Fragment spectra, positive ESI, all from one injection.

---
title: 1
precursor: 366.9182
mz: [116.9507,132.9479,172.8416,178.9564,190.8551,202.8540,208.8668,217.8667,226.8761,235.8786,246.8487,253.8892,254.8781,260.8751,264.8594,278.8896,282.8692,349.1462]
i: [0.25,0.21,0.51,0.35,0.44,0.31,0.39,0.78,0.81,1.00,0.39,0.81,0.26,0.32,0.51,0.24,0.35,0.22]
Reads as inorganic or metal-containing ion. Elutes at 12.5 min.

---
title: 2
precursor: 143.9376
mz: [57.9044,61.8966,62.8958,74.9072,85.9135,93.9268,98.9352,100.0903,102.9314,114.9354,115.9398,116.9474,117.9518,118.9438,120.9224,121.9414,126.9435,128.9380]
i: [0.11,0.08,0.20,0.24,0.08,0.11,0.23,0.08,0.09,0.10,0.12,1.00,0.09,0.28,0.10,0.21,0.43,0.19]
Reads as inorganic or metal-containing ion. Elutes at 12.3 min.

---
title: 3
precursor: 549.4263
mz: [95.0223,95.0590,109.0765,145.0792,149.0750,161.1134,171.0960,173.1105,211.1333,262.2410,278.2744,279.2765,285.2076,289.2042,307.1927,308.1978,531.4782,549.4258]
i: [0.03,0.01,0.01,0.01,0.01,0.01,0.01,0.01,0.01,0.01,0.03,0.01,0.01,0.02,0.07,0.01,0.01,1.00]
Low-mass fragments fit 109.0765 C6H9N2+. Elutes at 10.8 min.

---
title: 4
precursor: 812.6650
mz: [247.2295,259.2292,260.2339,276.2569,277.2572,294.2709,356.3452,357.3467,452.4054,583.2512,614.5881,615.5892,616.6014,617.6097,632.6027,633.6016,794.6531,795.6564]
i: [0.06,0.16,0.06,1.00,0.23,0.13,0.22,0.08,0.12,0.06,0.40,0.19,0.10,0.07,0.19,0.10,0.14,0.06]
Ion formula probably C47H90NO9+. Elutes at 11.2 min.

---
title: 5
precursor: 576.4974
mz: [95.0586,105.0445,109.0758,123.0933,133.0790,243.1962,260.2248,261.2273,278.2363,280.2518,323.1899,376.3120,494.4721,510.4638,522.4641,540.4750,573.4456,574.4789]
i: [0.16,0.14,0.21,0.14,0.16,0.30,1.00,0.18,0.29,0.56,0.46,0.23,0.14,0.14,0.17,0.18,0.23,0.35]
Precursor loses 2 H2O to 540.4750, 3 H2O to 522.4641. Low-mass fragments fit 109.0758 C6H9N2+, 105.0445 C6H5N2+. Elutes at 9.8 min.

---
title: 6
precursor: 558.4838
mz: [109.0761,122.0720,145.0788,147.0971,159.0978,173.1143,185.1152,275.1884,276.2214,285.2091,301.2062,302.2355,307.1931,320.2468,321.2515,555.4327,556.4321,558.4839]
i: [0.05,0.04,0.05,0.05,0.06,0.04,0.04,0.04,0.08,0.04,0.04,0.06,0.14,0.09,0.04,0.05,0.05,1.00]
Low-mass fragments fit 109.0761 C6H9N2+. Elutes at 10.3 min.

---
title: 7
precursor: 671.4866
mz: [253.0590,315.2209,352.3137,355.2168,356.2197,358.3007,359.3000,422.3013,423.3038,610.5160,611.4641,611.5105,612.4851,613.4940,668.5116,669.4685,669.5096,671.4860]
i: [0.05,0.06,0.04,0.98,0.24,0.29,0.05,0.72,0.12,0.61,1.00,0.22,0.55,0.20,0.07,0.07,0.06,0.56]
Ion C39H68NaO7+, likely [M+Na]+ of C39H68O7; structure open. Some main peaks are unassigned, so the spectrum may be mixed. Elutes at 10.0 min.

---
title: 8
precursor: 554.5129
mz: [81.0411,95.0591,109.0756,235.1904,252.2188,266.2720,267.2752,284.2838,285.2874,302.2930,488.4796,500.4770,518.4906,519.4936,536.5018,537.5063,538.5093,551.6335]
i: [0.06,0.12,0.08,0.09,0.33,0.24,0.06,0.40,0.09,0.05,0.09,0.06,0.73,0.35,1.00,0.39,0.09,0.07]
Precursor loses H2O to 536.5018, 2 H2O to 518.4906. Low-mass fragments fit 109.0756 C6H9N2+. Elutes at 10.2 min.

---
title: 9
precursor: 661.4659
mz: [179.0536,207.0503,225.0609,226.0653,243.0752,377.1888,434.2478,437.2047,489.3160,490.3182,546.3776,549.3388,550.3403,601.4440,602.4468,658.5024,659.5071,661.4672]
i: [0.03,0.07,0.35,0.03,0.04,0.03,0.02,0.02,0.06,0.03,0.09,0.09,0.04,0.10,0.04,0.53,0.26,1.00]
Ion formula probably C37H66NaO8+. Elutes at 10.2 min.

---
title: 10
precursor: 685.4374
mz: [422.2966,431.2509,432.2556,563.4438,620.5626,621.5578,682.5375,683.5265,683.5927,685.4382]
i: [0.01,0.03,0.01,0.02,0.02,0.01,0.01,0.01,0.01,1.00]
Composition C42H63NaO4P+; not identified further. This ion alone may not settle the call. Elutes at 11.1 min.

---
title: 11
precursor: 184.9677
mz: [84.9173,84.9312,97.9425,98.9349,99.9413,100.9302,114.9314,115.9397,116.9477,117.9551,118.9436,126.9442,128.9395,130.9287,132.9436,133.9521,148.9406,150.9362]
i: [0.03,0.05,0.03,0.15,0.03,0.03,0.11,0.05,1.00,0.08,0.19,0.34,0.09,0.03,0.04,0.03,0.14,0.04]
Reads as inorganic or metal-containing ion. Elutes at 12.3 min.

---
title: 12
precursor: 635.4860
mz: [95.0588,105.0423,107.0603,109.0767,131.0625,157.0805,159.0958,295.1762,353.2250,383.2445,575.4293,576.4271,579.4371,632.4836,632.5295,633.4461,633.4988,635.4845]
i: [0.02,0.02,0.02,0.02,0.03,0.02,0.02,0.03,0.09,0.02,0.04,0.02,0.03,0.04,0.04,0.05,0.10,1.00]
Low-mass fragments fit 107.0603 C6H7N2+. Elutes at 10.4 min.

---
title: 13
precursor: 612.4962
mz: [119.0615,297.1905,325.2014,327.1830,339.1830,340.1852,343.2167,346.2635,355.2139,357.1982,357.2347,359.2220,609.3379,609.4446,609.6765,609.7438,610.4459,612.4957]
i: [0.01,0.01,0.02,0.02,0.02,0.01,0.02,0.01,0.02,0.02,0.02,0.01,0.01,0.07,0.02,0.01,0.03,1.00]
Not annotated. Elutes at 10.1 min.

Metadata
Organism or sample type: Lobophytum sp.
Acquired on: maXis
Sample: material: soft coral extract
Data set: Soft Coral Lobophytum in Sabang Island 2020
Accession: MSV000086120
